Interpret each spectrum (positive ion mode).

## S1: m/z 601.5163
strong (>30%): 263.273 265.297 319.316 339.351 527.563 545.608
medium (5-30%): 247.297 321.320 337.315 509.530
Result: Ion formula probably C39H69O4+. This scan alone may not settle the call. Retention 1666 s.

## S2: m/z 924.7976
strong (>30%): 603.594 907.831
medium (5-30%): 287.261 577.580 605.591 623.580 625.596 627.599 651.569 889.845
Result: Ion formula probably C59H106NO6+. Confidence 0.59. Retention 1665 s.
Fragment ions: 651.569 C44H75O3+

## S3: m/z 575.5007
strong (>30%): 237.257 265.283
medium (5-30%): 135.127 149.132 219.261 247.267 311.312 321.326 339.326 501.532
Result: Composition C37H67O4+; not identified further. This scan alone may not settle the call. Retention 1662 s.

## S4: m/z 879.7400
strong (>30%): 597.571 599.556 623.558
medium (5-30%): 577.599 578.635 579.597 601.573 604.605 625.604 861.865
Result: Composition C55H100NaO6+; not identified further. This scan alone may not settle the call. Retention 1668 s.

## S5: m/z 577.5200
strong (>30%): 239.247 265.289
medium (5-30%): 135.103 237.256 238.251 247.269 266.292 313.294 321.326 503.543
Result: Ion formula probably C37H69O4+. This scan alone may not settle the call. Retention 1663 s.

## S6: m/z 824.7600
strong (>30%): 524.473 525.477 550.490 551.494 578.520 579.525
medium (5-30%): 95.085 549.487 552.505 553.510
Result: Composition C51H100NO6+; not identified further. The selected precursor is its M+2 isotope peak. Retention 1663 s.

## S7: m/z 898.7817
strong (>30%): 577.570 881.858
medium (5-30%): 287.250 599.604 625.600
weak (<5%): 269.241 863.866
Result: Ion C57H104NO6+, likely [M+NH4]+ of C57H100O6; structure open. Class: Glycerolipids. Confidence 0.87. Retention 1664 s.
Fragment ions: 577.570 C42H73+

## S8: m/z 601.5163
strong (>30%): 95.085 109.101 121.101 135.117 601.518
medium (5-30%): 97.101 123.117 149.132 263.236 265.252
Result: Ion C39H69O4+, likely [M+H-H2O]+ of C39H70O5; structure open. Confidence 0.85. Retention 1666 s.
Fragment ions: 95.085 C7H11+; 97.101 C7H13+; 109.101 C8H13+; 121.101 C9H13+; 123.117 C9H15+; 135.117 C10H15+; 149.132 C11H17+; 263.236 C18H31O+; 265.252 C18H33O+; 601.518 C39H69O4+ precursor

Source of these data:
Sample origin: Homo sapiens
MS platform: LTQ Velos ETD
Study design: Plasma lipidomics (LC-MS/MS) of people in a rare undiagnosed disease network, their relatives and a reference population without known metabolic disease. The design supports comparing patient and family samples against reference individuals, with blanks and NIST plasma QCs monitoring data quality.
Run details: material: blood plasma; method: LC-MS/MS lipidomics positive mode; clinical group: reference population, no known metabolic disease
Project: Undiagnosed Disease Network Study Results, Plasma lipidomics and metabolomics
